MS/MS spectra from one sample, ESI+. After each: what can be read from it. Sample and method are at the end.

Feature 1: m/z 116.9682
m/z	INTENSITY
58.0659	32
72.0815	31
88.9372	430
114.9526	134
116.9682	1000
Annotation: Likely inorganic or metal-containing ion. Eluted at 3.0 min.

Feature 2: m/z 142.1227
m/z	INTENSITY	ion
58.0659	360	C3H8N+
71.0610	48
72.0452	49	C3H6NO+
84.0813	1000	C5H10N+
142.1226	627	C8H16NO+ (precursor)
Annotation: Ion C8H16NO+, likely [M+H]+ of C8H15NO; structure open. Eluted at 2.8 min.

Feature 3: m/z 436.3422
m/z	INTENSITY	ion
57.0707	112	C4H9+
71.0862	166	C5H11+
83.0495	55	C5H7O+
92.0228	232
149.0232	1000	C8H5O3+
165.0313	139
167.0339	174	C8H7O4+
183.0414	66
229.0021	166
376.2585	309
Annotation: Ion C26H46NO4+, likely [M+NH4]+ of C26H42O4; structure open. Likely class: Benzene and substituted derivatives. Eluted at 2.8 min.

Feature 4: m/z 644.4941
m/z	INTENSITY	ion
57.0707	111	C4H9+
59.0500	1000	C3H7O+
89.0601	170	C4H9O2+
103.0758	104	C5H11O2+
115.1119	180	C7H15O+
117.0913	51	C6H13O2+
147.1013	54	C7H15O3+
173.1535	276	C10H21O2+
231.1951	48
644.4935	193	C32H70NO11+ (precursor)
Annotation: Ion C32H70NO11+, likely [M+NH4]+ of C32H66O11; structure open. Likely class: Organooxygen compounds. Eluted at 2.9 min.

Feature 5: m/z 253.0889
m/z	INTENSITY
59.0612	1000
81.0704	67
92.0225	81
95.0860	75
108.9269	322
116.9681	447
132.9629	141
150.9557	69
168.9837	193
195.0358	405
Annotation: Small ions: 95.0860 C7H11+, 81.0704 C6H9+. Formula: undetermined. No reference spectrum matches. Eluted at 3.0 min.

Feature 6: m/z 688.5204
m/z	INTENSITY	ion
57.0707	97	C4H9+
59.0499	1000	C3H7O+
89.0602	189	C4H9O2+
103.0757	108	C5H11O2+
115.1120	140	C7H15O+
117.0913	47	C6H13O2+
133.0860	80	C6H13O3+
147.1014	54	C7H15O3+
173.1535	197	C10H21O2+
688.5201	164	C34H74NO12+ (precursor)
Annotation: Ion C34H74NO12+, likely [M+NH4]+ of C34H70O12; structure open. Likely class: Organooxygen compounds. Eluted at 2.8 min.
Possible structures for C34H70O12 [M+NH4]+ (probability): CCCCOCC(C)OCC(C)OCC(C)OCC(C)OCC(C)OCC(C)OCC(C)OCCOCCOCCOCCOC (in silico): 12%; CCCCOCC(C)OCC(C)OCC(C)OCC(C)OCC(C)OCC(C)OCC(C)OCC(C)OCCOCCOCCO (in silico): 6%; other: 82%

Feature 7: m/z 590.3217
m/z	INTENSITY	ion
67.0550	132	C5H7+
79.0548	139	C6H7+
86.0970	501	C5H12N+
91.0547	130	C7H7+
104.1074	164	C5H14NO+
146.9816	1000	C2H5NaO4P+
385.2734	160
407.2552	190	C18H41NaO6P+
531.2476	652
590.3215	942	C30H50NNaO7P+ (precursor)
Annotation: Tentatively the lipid LPC 22:6 (C30H50NO7P, [M+Na]+). Eluted at 2.9 min.

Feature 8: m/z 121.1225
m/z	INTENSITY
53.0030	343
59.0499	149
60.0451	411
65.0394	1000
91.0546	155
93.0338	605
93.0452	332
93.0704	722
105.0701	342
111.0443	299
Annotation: Formula: undetermined. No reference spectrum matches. Eluted at 2.9 min.

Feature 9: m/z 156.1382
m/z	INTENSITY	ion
58.0659	1000	C3H8N+
70.0658	38
81.0703	41	C6H9+
96.0810	75	C6H10N+
97.0764	33
98.0968	839	C6H12N+
110.0717	32
156.1382	602	C9H18NO+ (precursor)
Annotation: Tentatively Triacetonamine, CC1(C)CC(=O)CC(C)(C)N1 (C9H17NO, [M+H]+). Eluted at 3.1 min.
Possible structures for C9H17NO [M+H]+ (probability): Triacetonamine, CC1(C)CC(=O)CC(C)(C)N1: 66%; other: 34%

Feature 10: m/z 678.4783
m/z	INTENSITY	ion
59.0500	293	C3H7O+
71.0862	265	C5H11+
87.0446	194	C4H7O2+
89.0602	1000	C4H9O2+
133.0860	381	C6H13O3+
177.1118	127	C8H17O4+
247.2056	146	C17H27O+
291.2313	139
661.4511	219
678.4782	443	C35H68NO11+ (precursor)
Annotation: [M+NH4]+ of C35H64O11; a weak lead is CC(C)CCCCCCc1ccc(OCCOCCOCCOCCOCCOCCOCCOCCOCCOCCO)cc1 or something close to it. Likely class: Phenol ethers. Eluted at 3.1 min.
Possible structures for C35H64O11 [M+NH4]+ (probability): CCCCCCCCCc1ccc(OCCOCCOCCOCCOCCOCCOCCOCCOCCOCCO)cc1: 29%; CCCCCCC(C)(C)c1ccc(OCCOCCOCCOCCOCCOCCOCCOCCOCCOCCO)cc1: 14%; CC(C)C(C)CC(C)(C)c1ccc(OCCOCCOCCOCCOCCOCCOCCOCCOCCOCCO)cc1: 6%; CC(C)CCCCCCc1ccc(OCCOCCOCCOCCOCCOCCOCCOCCOCCOCCO)cc1: 3%; other: 48%

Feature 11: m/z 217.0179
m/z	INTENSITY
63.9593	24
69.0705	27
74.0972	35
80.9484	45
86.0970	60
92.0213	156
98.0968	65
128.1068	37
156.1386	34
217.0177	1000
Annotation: Formula: undetermined. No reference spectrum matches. Eluted at 2.9 min.

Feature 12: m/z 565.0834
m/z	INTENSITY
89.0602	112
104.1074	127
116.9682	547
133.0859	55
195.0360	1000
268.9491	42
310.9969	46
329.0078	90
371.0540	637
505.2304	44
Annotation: Small ions: 133.0859 C6H13O3+, 104.1074 C5H14NO+, 89.0602 C4H9O2+. Formula: undetermined. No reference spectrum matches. Eluted at 2.8 min.

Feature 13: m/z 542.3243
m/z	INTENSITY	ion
59.0499	590	C3H7O+
60.0816	88	C3H10N+
86.0970	350	C5H12N+
102.0554	255	C4H8NO2+
104.1074	970	C5H14NO+
115.1120	98	C7H15O+
124.9999	160	C2H6O4P+
173.1535	135	C10H21O2+
184.0732	1000	C5H15NO4P+
542.3243	545	C28H49NO7P+ (precursor)
Annotation: Tentatively the lipid LPC 20:5 (C28H48NO7P, [M+H]+). Eluted at 2.8 min.

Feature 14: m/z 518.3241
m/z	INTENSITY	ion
60.0816	79	C3H10N+
86.0970	305	C5H12N+
102.0553	337	C4H8NO2+
104.1073	814	C5H14NO+
124.9998	137	C2H6O4P+
184.0732	1000	C5H15NO4P+
500.3128	60
518.3237	471	C26H49NO7P+ (precursor)
Annotation: Ion C26H49NO7P+, likely [M+H]+ of C26H48NO7P; structure open. Likely class: Glycerophospholipids. Eluted at 3.0 min.

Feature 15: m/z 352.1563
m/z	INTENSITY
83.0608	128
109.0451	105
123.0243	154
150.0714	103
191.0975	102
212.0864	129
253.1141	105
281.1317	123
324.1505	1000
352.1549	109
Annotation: Small ions: 83.0608 C4H7N2+. Formula: undetermined. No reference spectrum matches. Eluted at 3.0 min.

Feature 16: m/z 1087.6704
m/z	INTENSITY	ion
86.0970	207	C5H12N+
89.0603	109
104.1074	169	C5H14NO+
124.9998	91	C2H6O4P+
133.0857	42
146.9816	139
184.0732	1000	C5H15NO4P+
544.3397	168
567.3264	46
1087.6687	295	C56H101N2O14P2+ (precursor)
Annotation: Ion formula probably C56H101N2O14P2+. Eluted at 3.1 min.

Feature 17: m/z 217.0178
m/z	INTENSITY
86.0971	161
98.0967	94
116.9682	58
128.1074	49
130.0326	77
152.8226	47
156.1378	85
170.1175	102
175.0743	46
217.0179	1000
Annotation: Formula: undetermined. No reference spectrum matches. Eluted at 3.0 min.

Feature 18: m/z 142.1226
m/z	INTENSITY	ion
58.0660	370	C3H8N+
71.0611	47
72.0451	40
84.0814	1000	C5H10N+
85.0847	31
92.0227	33
142.1226	589	C8H16NO+ (precursor)
Annotation: Ion C8H16NO+, likely [M+H]+ of C8H15NO; structure open. Eluted at 2.9 min.

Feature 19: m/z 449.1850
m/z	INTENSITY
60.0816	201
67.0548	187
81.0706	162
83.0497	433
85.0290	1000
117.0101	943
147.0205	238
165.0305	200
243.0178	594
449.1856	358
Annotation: Small ions: 85.0290 C4H5O2+, 83.0497 C5H7O+, 81.0706 C6H9+, 67.0548 C5H7+. Possible markers: 85.0290 (the acylcarnitine marker). Formula: undetermined. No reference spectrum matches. Eluted at 3.2 min.

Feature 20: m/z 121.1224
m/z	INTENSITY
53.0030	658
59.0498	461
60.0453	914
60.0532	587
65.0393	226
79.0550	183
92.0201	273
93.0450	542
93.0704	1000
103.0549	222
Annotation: Formula: undetermined. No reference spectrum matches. Eluted at 3.1 min.

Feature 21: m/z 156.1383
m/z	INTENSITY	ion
58.0659	1000	C3H8N+
96.0813	60	C6H10N+
98.0968	828	C6H12N+
99.0807	40	C6H11O+
114.9524	31
156.1382	508	C9H18NO+ (precursor)
Annotation: Tentatively Triacetonamine, CC1(C)CC(=O)CC(C)(C)N1 (C9H17NO, [M+H]+). Eluted at 2.9 min.
Possible structures for C9H17NO [M+H]+ (probability): Triacetonamine, CC1(C)CC(=O)CC(C)(C)N1: 66%; other: 34%

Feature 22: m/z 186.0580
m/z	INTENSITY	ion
84.9602	38
88.0219	13	C3H6NS+
92.0189	6
93.0577	38	C6H7N+•
106.0654	156	C7H8N+
121.9664	7
124.9998	8
130.1590	24
168.0474	43	C8H10NOS+
186.0579	1000	C8H12NO2S+ (precursor)
Annotation: Ion formula probably C8H12NO2S+. Eluted at 2.9 min.

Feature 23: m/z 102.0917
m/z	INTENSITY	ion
53.0030	265
58.0659	340	C3H8N+
59.0499	1000	C3H7O+
60.0452	282	C2H6NO+
60.0814	57	C3H10N+
61.0292	563
72.0815	100	C4H10N+
74.0971	665	C4H12N+
84.0894	97
102.0917	192	C5H12NO+ (precursor)
Annotation: Ion formula probably C5H12NO+. Eluted at 2.8 min.

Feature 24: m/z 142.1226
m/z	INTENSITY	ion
58.0659	417	C3H8N+
71.0609	45
72.0450	47	C3H6NO+
83.0860	39
84.0813	1000	C5H10N+
85.0845	32
142.1226	704	C8H16NO+ (precursor)
Annotation: Ion C8H16NO+, likely [M+H]+ of C8H15NO; structure open. Eluted at 3.1 min.

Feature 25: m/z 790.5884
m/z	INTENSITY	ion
57.0707	112	C4H9+
59.0499	1000	C3H7O+
89.0603	255	C4H9O2+
103.0758	136	C5H11O2+
115.1119	148	C7H15O+
117.0913	65	C6H13O2+
133.0858	87	C6H13O3+
159.1376	70	C9H19O2+
173.1535	230	C10H21O2+
790.5889	221	C39H84NO14+ (precursor)
Annotation: Ion C39H84NO14+, likely [M+NH4]+ of C39H80O14; structure open. Likely class: Organooxygen compounds. Eluted at 2.8 min.

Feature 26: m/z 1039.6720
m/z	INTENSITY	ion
86.0970	149	C5H12N+
104.1074	57	C5H14NO+
124.9999	84	C2H6O4P+
184.0732	1000	C5H15NO4P+
520.3397	137
1039.6714	167	C52H101N2O14P2+ (precursor)
Annotation: Ion formula probably C52H101N2O14P2+. Likely class: Glycerophospholipids. Eluted at 3.1 min.

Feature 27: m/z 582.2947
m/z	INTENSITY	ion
86.0969	263	C5H12N+
104.1074	1000	C5H14NO+
148.0760	65	C9H10NO+
198.0887	75	C6H17NO4P+
297.1231	53
523.2236	211	C25H41KO7P+
541.1158	57
582.2940	386	C28H50KNO7P+ (precursor)
Annotation: Ion formula probably C28H50KNO7P+. This scan alone may not settle the call. Eluted at 3.2 min.

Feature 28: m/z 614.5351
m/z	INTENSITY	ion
58.0659	684
59.0499	391	C3H7O+
89.0603	209
103.0757	117	C5H11O2+
140.1067	90
140.1433	542
348.2878	108
460.4112	115
502.4129	109	C28H56NO6+
614.5352	1000	C36H72NO6+ (precursor)
Annotation: Ion formula probably C36H72NO6+. The call may need more than this one scan. Eluted at 3.1 min.

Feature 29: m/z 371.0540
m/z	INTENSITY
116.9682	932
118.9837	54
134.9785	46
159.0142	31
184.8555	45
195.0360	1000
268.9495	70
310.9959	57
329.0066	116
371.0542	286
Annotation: Likely metal adduct ion. Eluted at 3.1 min.

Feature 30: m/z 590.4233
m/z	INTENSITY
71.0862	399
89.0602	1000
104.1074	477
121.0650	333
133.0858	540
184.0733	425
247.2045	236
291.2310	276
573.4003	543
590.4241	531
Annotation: Small ions: 133.0858 C6H13O3+, 121.0650 C8H9O+, 104.1074 C5H14NO+, 89.0602 C4H9O2+, 71.0862 C5H11+. Possible markers: 133.0858 (polyethylene glycol unit), 104.1074 (choline), 89.0602 (polyethylene glycol unit). Formula candidates: C29H61NNaO9+ (score 0.35, explains 86%). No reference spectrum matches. Eluted at 3.2 min.

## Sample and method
Organism: Homo sapiens
Instrument: Q-Exactive MS
Study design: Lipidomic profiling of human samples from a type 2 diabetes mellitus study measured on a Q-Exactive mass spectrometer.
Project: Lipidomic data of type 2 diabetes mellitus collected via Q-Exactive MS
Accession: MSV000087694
